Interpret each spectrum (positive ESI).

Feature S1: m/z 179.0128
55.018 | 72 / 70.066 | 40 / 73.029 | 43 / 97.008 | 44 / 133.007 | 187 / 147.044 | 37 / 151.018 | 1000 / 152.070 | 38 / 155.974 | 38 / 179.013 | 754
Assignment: Mass differences fit CO to 151.018, CH2O2 to 133.007. RT 3.4 min.

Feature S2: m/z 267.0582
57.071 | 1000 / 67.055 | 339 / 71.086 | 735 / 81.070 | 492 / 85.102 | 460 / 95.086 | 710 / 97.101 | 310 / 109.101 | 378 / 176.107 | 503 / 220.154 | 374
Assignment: Not annotated. RT 3.4 min.

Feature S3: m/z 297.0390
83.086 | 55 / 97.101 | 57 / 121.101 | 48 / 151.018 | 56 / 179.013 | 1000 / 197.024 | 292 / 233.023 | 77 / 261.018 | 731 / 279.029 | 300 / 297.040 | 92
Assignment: Mass differences fit H2O to 279.029, 2 H2O to 261.018. Candidate ion formulas, none certain: C16H9O6+ (58% of fragment height). The first would be C16H8O6 as [M+H]+. RT 3.5 min.

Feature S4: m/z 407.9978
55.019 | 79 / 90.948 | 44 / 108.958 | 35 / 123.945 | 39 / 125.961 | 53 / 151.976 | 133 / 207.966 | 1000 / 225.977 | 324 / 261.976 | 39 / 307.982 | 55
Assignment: Reads as inorganic or metal-containing ion. Estimated probability 0.80. RT 3.5 min.

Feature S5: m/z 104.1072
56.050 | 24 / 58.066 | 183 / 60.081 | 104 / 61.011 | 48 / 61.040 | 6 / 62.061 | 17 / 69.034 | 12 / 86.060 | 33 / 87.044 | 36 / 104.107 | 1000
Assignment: [M]+ of C5H14NO; a weak lead is Choline, C[N+](C)(C)CCO or something close to it. Class: Organonitrogen compounds. Estimated probability 0.66. RT 3.5 min.
Peak formulas, by exact mass: 56.050 C3H6N+; 58.066 C3H8N+; 60.081 C3H10N+; 62.061 C2H8NO+; 104.107 C5H14NO+ precursor
Candidates for C5H14NO [M]+, with the chance of each: Choline, C[N+](C)(C)CCO: 0.46; other: 0.54

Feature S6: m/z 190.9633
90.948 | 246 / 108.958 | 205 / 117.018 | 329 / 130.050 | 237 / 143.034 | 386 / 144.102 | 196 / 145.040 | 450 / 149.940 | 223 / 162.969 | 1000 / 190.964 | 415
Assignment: Mass differences fit CO to 162.969. RT 3.5 min.

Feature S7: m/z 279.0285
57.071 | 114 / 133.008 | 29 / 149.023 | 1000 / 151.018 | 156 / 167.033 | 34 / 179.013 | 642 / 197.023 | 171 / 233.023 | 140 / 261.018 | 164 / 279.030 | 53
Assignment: Mass differences fit H2O to 261.018, CH2O2 to 233.023. Candidate ion formulas, none certain: C8H13N2O5P2+ (83% of fragment height). RT 3.5 min.

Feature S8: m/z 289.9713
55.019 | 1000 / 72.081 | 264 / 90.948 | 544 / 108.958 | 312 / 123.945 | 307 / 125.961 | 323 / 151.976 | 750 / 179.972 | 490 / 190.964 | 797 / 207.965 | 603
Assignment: Low-mass fragments fit 72.081 C4H10N+. RT 3.5 min.

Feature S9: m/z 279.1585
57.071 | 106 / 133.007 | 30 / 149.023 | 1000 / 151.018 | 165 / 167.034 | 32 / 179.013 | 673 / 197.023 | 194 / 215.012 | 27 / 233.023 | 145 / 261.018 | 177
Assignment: Ion C16H23O4+, likely [M+H]+ of C16H22O4; structure open. RT 3.5 min.

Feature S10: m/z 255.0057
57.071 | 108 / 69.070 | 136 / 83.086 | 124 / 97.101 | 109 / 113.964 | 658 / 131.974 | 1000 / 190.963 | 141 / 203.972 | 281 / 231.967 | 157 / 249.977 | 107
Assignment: Likely iron adduct ion: FeC8H11N2O4+. Estimated probability 0.81. RT 3.5 min.

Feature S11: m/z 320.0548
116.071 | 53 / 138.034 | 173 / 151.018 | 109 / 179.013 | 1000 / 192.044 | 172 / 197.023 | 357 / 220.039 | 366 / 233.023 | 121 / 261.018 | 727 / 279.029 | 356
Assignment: Low-mass fragments fit 116.071 C5H10NO2+. Candidate ion formulas, none certain: C18H10NO5+ (82% of fragment height). The first would be C18H9NO5 as [M+H]+. RT 3.5 min.

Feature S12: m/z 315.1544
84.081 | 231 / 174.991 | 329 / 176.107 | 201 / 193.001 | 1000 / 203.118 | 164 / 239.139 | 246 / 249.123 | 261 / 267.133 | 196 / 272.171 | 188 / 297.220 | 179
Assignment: Low-mass fragments fit 84.081 C5H10N+. RT 3.5 min.

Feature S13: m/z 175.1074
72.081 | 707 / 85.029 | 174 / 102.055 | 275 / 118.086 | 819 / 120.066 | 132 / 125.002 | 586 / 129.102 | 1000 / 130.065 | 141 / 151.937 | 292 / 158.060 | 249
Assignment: [M+H]+ of C7H14N2O3; a weak lead is Gly-Val, CC(C)C(NC(=O)CN)C(=O)O or something close to it. Class: Carboxylic acids and derivatives. Estimated probability 0.50. RT 3.5 min.
Peak formulas, by exact mass: 72.081 C4H10N+; 85.029 C4H5O2+; 102.055 C4H8NO2+; 118.086 C5H12NO2+; 120.066 C4H10NO3+; 129.102 C6H13N2O+
Candidates for C7H14N2O3 [M+H]+, with the chance of each: Gly-Val, CC(C)C(NC(=O)CN)C(=O)O: 0.46; Glycylnorvaline, CCCC(NC(=O)CN)C(=O)O: 0.07; other: 0.47

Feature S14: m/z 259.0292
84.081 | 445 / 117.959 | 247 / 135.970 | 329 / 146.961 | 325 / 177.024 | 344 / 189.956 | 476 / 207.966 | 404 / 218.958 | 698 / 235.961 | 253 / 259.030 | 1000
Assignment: Unknown. RT 3.6 min.

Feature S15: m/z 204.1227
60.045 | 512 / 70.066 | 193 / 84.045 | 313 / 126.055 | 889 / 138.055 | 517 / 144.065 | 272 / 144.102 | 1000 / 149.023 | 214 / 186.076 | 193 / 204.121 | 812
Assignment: Mass differences fit C2H4O2 to 144.102. Low-mass fragments fit 144.102 C7H14NO2+, 144.065 C6H10NO3+, 84.045 C4H6NO+. RT 3.6 min.

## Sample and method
Sample origin: Mus musculus
Treatment: high-fat diet
Data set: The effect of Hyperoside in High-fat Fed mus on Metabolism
